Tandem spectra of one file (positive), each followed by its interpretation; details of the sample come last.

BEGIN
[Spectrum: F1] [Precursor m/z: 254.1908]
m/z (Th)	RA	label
149.1264	2
174.0358	2
208.1024	2
224.1051	3
224.1435	30	C16H18N+
225.1487	5
228.1047	2
239.1741	2
243.1374	1
254.1914	100	C18H24N+ (precursor)
END
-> Best ion formula, uncertain: C18H24N+. It comes off at 5.3 min.

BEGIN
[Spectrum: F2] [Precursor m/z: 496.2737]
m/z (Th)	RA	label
126.0227	55	C2H8NO3S+
145.0989	15
159.1160	18	C12H15+
325.2433	10
335.2373	12	C24H31O+
353.2520	19	C21H37O2S+
371.2636	12	C21H39O3S+
460.2635	14
478.2629	25	C26H40NO5S+
496.2743	100	C26H42NO6S+ (precursor)
END
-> Likely formula C26H41NO6S ([M+H]+, ion C26H42NO6S+). It comes off at 5.3 min.

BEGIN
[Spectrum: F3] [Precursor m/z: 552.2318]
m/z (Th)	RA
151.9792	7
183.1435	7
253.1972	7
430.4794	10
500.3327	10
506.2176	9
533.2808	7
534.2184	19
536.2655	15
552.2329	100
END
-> Mass differences fit H2O to 534.2184. It comes off at 5.3 min.

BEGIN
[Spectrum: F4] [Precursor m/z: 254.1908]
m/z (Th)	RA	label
106.0257	1
109.1022	1	C8H13+
193.0471	1
195.0240	2
201.0182	1
216.9417	1
224.0960	1
224.1445	20	C16H18N+
225.1475	3
254.1909	100	C18H24N+ (precursor)
END
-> Best ion formula, uncertain: C18H24N+. A better scan would help confirm this. It comes off at 5.3 min.

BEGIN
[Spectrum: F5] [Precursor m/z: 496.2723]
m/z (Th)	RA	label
126.0228	73	C2H8NO3S+
208.0626	16	C7H14NO4S+
353.2472	15	C24H33O2+
354.2531	20
460.2534	23	C26H38NO4S+
464.2888	16
478.2676	39
479.2719	25	C26H41NO5S+•
480.2700	16
496.2751	100	C26H42NO6S+ (precursor)
END
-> Best ion formula, uncertain: C26H42NO6S+. Class: Steroids and steroid derivatives. It comes off at 5.3 min.
Candidates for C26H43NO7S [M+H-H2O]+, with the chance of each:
- 7-oxo-taurodeoxycholate, CC(CCC(=O)NCCS(=O)(=O)O)C1CCC2C3C(=O)CC4CC(O)CCC4(C)C3CC(O)C12C, p=10%
- other, p=90%

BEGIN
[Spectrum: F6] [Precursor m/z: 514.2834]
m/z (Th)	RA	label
126.0227	14	C2H8NO3S+
353.2478	16	C24H33O2+
371.2540	6
460.2478	9
462.2613	7
478.2622	15	C26H40NO5S+
479.2675	7
496.2743	100	C26H42NO6S+
497.2753	27
498.2782	7
END
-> Likely formula C26H43NO7S ([M+H]+, ion C26H44NO7S+). It comes off at 5.4 min.
Candidates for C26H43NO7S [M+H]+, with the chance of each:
- CC(CCC(=O)NCCS(=O)(=O)O)C1CCC2C3C(=O)C(O)C4CC(O)CCC4(C)C3CCC12C (in silico), p=11%
- 7-oxo-taurodeoxycholate, CC(CCC(=O)NCCS(=O)(=O)O)C1CCC2C3C(=O)CC4CC(O)CCC4(C)C3CC(O)C12C, p=9%
- other, p=80%

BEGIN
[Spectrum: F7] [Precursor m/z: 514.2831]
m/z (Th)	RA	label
95.0849	11	C7H11+
126.0220	42	C2H8NO3S+
159.1167	9	C12H15+
211.1462	9
335.2345	21
354.2571	9
478.2710	16
480.2852	12
496.2717	100	C26H42NO6S+
497.2818	16	C26H43NO6S+•
END
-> Best ion formula, uncertain: C26H44NO7S+. It comes off at 5.4 min.
Candidates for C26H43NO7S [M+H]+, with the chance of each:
- 7-oxo-taurodeoxycholate, CC(CCC(=O)NCCS(=O)(=O)O)C1CCC2C3C(=O)CC4CC(O)CCC4(C)C3CC(O)C12C, p=32%
- CC(CCC(=O)NCCS(=O)(=O)O)C1CCC2C3C(O)CC4CC(O)CCC4(C)C3CC(=O)C12C, p=3%
- other, p=65%

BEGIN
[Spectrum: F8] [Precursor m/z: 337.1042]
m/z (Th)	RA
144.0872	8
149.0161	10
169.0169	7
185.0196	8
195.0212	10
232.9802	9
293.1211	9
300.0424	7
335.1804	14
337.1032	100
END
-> Best ion formula, uncertain: C18H18NaO5+. A better scan would help confirm this. It comes off at 5.4 min.

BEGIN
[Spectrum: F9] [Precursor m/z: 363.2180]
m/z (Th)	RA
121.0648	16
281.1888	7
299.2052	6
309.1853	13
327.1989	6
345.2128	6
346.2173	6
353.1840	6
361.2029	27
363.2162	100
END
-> Likely formula C21H30O5 ([M+H]+, ion C21H31O5+). It comes off at 5.4 min.

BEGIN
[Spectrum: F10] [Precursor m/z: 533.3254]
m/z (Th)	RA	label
126.0210	18
148.0045	29
337.2537	30
395.2585	21	C18H39N2O5S+
462.2653	100
463.2708	26
480.2811	32	C26H42NO5S+
498.2881	39	C26H44NO6S+
499.2891	20
516.3013	59	C26H46NO7S+
END
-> Likely Taurocholic acid, CC(CCC(=O)NCCS(=O)(=O)O)C1CCC2C3C(O)CC4CC(O)CCC4(C)C3CC(O)C12C or a close isomer (C26H45NO7S, [M+NH4]+). Class: Steroids and steroid derivatives. It comes off at 5.6 min.
Candidates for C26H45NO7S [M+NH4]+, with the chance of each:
- Taurocholic acid, CC(CCC(=O)NCCS(=O)(=O)O)C1CCC2C3C(O)CC4CC(O)CCC4(C)C3CC(O)C12C, p=30%
- CC(CCC(=O)NCCS(=O)(=O)O)C1CCC2C3(O)CCC4CC(O)CCC4(C)C3CC(O)C12C, p=9%
- CC(CCC(=O)NCCS(=O)(=O)O)C1CCC2C3C(O)CC4CC(O)CCC4(C)C3(O)CCC12C, p=5%
- CC1CC(O)CC2CC(O)C3C(CC(O)C4(C)C(C(C)CCC(=O)NCCS(=O)(=O)O)CCC34)C12, p=5%
- CC(CCC(=O)NCCS(=O)(=O)O)C1C(O)CC2C3C(O)CC4CC(O)CCC4(C)C3CCC21C, p=4%
- other, p=47%

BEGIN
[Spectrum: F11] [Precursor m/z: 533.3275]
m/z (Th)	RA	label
208.0637	20	C7H14NO4S+
337.2536	59
462.2672	100	C26H40NO4S+
463.2704	34
480.2783	39	C26H42NO5S+
481.2400	23
481.7435	23
498.2876	62	C26H44NO6S+
500.2160	23
516.2989	45	C26H46NO7S+
END
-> Likely Taurocholic acid, CC(CCC(=O)NCCS(=O)(=O)O)C1CCC2C3C(O)CC4CC(O)CCC4(C)C3CC(O)C12C or a close isomer (C26H45NO7S, [M+NH4]+). It comes off at 5.6 min.
Candidates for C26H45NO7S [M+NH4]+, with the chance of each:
- Taurocholic acid, CC(CCC(=O)NCCS(=O)(=O)O)C1CCC2C3C(O)CC4CC(O)CCC4(C)C3CC(O)C12C, p=30%
- CC(CCC(=O)NCCS(=O)(=O)O)C1CCC2C3(O)CCC4CC(O)CCC4(C)C3CC(O)C12C, p=9%
- CC(CCC(=O)NCCS(=O)(=O)O)C1CCC2C3C(O)CC4CC(O)CCC4(C)C3(O)CCC12C, p=5%
- CC1CC(O)CC2CC(O)C3C(CC(O)C4(C)C(C(C)CCC(=O)NCCS(=O)(=O)O)CCC34)C12, p=5%
- CC(CCC(=O)NCCS(=O)(=O)O)C1C(O)CC2C3C(O)CC4CC(O)CCC4(C)C3CCC21C, p=4%
- other, p=47%

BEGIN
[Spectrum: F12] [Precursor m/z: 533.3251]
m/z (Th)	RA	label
126.0219	26	C2H8NO3S+
148.0078	24
227.1427	17	C16H19O+
337.2504	39
462.2704	100	C26H40NO4S+
463.2719	21
480.2726	25
481.2445	17
498.2888	55	C26H44NO6S+
516.2985	60	C26H46NO7S+
END
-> Likely Taurocholic acid, CC(CCC(=O)NCCS(=O)(=O)O)C1CCC2C3C(O)CC4CC(O)CCC4(C)C3CC(O)C12C or a close isomer (C26H45NO7S, [M+NH4]+). Class: Steroids and steroid derivatives. It comes off at 5.7 min.
Candidates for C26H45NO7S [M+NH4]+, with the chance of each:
- Taurocholic acid, CC(CCC(=O)NCCS(=O)(=O)O)C1CCC2C3C(O)CC4CC(O)CCC4(C)C3CC(O)C12C, p=28%
- CC(CCC(=O)NCCS(=O)(=O)O)C1CCC2C3(O)CCC4CC(O)CCC4(C)C3CC(O)C12C, p=7%
- CC(CCC(=O)NCCS(=O)(=O)O)C1CCC2(O)C3C(O)CC4CC(O)CCC4(C)C3CCC12C, p=6%
- CC(CCC(=O)NCCS(=O)(=O)O)C1CCC2C3C(O)CC4CC(O)CCC4(C)C3(O)CCC12C, p=3%
- other, p=56%

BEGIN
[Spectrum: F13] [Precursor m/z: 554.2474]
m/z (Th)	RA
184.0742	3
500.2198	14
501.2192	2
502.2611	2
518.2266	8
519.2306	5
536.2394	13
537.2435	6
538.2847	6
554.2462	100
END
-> Mass differences fit H2O to 536.2394, 2 H2O to 518.2266. It comes off at 5.7 min.

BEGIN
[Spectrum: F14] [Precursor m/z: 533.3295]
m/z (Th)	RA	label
213.1620	25
338.2498	42
462.2655	95
463.2740	64	C23H43O7S+
480.2835	56
498.2946	49
499.3012	26
516.2982	100	C26H46NO7S+
517.3041	36
520.2625	28
END
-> Likely Taurocholic acid, CC(CCC(=O)NCCS(=O)(=O)O)C1CCC2C3C(O)CC4CC(O)CCC4(C)C3CC(O)C12C or a close isomer (C26H45NO7S, [M+NH4]+). Class: Steroids and steroid derivatives. A better scan would help confirm this. It comes off at 5.7 min.
Candidates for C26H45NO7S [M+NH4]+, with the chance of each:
- Taurocholic acid, CC(CCC(=O)NCCS(=O)(=O)O)C1CCC2C3C(O)CC4CC(O)CCC4(C)C3CC(O)C12C, p=35%
- CC(CCC(=O)NCCS(=O)(=O)O)C1CCC2C3(O)CCC4CC(O)CCC4(C)C3CC(O)C12C, p=7%
- CC(CCC(=O)NCCS(=O)(=O)O)C1CCC2C3C(O)CC4CC(O)CCC4(C)C3(O)CCC12C, p=4%
- CC1CC(O)CC2CC(O)C3C(CC(O)C4(C)C(C(C)CCC(=O)NCCS(=O)(=O)O)CCC34)C12, p=4%
- CC(CCC(=O)NCCS(=O)(=O)O)C1C(O)CC2C3C(O)CC4CC(O)CCC4(C)C3CCC21C, p=3%
- other, p=47%

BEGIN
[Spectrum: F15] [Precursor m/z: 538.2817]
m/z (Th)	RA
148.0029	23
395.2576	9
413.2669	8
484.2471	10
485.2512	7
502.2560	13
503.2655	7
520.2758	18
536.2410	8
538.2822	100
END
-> Likely formula C26H45NO7S ([M+Na]+, ion C26H45NNaO7S+). It comes off at 5.7 min.

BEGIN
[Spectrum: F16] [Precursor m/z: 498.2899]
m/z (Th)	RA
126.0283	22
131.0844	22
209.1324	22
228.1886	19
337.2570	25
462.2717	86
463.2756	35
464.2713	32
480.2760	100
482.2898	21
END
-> The ion is C26H44NO6S+. It comes off at 5.7 min.

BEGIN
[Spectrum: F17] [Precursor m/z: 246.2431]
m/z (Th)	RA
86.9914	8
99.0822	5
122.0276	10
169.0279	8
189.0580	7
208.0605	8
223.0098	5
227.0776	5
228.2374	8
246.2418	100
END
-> Best ion formula, uncertain: C14H32NO2+. It comes off at 5.7 min.

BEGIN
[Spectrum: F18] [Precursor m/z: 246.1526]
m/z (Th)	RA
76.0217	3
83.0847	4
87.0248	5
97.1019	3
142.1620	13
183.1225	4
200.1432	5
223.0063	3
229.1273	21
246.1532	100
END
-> Best ion formula, uncertain: C12H24NO2S+. It comes off at 5.8 min.

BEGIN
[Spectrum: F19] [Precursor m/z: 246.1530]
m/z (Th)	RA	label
76.0210	4	C2H6NS+
83.0846	4	C6H11+
87.0244	4
93.9489	2
142.1603	11	C9H20N+
143.1615	3
200.1466	8	C11H22NS+
229.1257	18	C12H21O2S+
230.1363	2
246.1529	100	C12H24NO2S+ (precursor)
END
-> Likely formula C12H23NO2S ([M+H]+, ion C12H24NO2S+). A better scan would help confirm this. It comes off at 5.8 min.

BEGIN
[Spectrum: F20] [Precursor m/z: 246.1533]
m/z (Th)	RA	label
81.0686	2
87.0299	4
88.0199	4
101.0422	3	C5H9S+
142.1602	16	C9H20N+
149.0122	2
193.0050	2
200.1457	10	C11H22NS+
229.1265	11	C12H21O2S+
246.1535	100	C12H24NO2S+ (precursor)
END
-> Likely formula C12H23NO2S ([M+H]+, ion C12H24NO2S+). A better scan would help confirm this. It comes off at 5.9 min.

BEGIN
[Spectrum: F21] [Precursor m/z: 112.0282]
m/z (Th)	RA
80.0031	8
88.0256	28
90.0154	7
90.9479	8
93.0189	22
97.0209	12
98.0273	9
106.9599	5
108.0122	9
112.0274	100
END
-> Mass differences fit CH4O to 80.0031. It comes off at 6.0 min.

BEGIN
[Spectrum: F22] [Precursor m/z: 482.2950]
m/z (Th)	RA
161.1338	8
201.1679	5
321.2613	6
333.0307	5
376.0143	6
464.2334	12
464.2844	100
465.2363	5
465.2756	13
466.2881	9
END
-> Mass differences fit H2O to 464.2844. Tentative formulas, best first: C26H44NO5S+ (score 0.79, explains 46%). Assuming C26H44NO5S+: fragment formulas: 464.2844 C26H42NO4S+, 321.2613 C21H37S+, 201.1679 C12H25S+, 161.1338 C12H17+. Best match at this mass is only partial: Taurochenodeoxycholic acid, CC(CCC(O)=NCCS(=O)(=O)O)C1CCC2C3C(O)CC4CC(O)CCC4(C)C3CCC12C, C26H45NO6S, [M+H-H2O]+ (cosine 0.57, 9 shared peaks). It comes off at 6.1 min.

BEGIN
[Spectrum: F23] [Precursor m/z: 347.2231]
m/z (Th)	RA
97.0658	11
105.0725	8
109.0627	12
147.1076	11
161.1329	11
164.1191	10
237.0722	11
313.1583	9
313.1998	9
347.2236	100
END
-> Best ion formula, uncertain: C21H31O4+. It comes off at 6.2 min.

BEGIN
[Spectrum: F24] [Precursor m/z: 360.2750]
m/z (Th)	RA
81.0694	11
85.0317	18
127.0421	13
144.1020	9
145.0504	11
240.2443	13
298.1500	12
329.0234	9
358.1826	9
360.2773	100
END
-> Best ion formula, uncertain: C19H38NO5+. It comes off at 6.2 min.

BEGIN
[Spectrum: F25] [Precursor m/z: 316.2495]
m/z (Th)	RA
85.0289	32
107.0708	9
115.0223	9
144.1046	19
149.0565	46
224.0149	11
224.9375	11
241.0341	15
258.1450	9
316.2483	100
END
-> Best ion formula, uncertain: C17H34NO4+. A better scan would help confirm this. It comes off at 6.2 min.

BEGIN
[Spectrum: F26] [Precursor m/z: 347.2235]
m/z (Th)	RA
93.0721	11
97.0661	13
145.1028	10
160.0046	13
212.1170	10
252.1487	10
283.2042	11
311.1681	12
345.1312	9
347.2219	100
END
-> Best ion formula, uncertain: C21H31O4+. It comes off at 6.2 min.

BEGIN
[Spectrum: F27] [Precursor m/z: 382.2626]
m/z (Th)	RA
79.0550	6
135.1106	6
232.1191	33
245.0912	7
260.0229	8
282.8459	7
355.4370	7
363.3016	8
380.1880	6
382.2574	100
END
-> Small ions: 79.0550 C6H7+. It comes off at 6.2 min.

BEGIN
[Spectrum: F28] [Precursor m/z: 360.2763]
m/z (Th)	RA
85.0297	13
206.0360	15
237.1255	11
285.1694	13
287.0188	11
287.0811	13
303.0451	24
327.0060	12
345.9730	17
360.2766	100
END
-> Best ion formula, uncertain: C19H38NO5+. A better scan would help confirm this. It comes off at 6.2 min.

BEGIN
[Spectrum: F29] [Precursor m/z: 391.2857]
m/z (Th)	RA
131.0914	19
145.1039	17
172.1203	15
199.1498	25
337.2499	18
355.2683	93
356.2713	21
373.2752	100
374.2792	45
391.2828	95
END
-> The ion is C24H39O4+. It comes off at 6.2 min.

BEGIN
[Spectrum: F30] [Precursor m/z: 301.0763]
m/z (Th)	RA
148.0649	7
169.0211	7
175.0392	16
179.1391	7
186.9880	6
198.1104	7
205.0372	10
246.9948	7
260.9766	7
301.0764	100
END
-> The ion is C18H15NaOP+. This ion alone may not settle the call. It comes off at 6.3 min.

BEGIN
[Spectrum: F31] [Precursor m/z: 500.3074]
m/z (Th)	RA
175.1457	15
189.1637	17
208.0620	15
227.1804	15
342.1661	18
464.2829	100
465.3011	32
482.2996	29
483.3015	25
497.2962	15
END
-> [M+H]+ of C26H45NO6S; a weak lead is Taurodeoxycholic acid, CC(CCC(=O)NCCS(=O)(=O)O)C1CCC2C3CCC4CC(O)CCC4(C)C3CC(O)C12C or something close to it. It comes off at 6.3 min.

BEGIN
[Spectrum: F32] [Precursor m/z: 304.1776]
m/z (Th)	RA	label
113.0596	100	C6H9O2+
139.0056	7
142.1598	7
175.0297	10
231.0786	7
257.0196	7
266.9758	8
284.2524	7
285.0764	8
304.1794	14	C14H26NO6+ (precursor)
END
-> [M+NH4]+ of C14H22O6; best candidate, uncertain: C=C(C)C(=O)OCCOCCOCCOC(=O)C(=C)C. A better scan would help confirm this. It comes off at 6.4 min.
Candidates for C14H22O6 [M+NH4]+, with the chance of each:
- C=C(C)C(=O)OCCOCCOCCOC(=O)C(=C)C, p=56%
- other, p=44%

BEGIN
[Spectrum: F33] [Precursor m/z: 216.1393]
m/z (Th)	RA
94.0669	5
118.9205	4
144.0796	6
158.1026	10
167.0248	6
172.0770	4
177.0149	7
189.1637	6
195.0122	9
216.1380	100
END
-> Best ion formula, uncertain: C14H18NO+. A better scan would help confirm this. It comes off at 6.7 min.

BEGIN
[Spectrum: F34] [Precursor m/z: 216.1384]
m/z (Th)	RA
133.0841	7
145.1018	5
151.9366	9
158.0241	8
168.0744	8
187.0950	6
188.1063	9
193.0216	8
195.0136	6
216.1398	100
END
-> Best ion formula, uncertain: C14H18NO+. It comes off at 6.7 min.

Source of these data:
Sample origin: Mus musculus
Acquired on: Bruker impact HD (Q-TOF)
Preparation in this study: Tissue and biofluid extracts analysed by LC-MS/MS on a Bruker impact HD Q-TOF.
Treatment: poly(I:C) (maternal immune stimulation)
Material: fetal liver
Time: embryonic day 17.5
Study: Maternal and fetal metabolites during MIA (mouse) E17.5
Tags: Microbiome, pregnancy, fetomaternal
MassIVE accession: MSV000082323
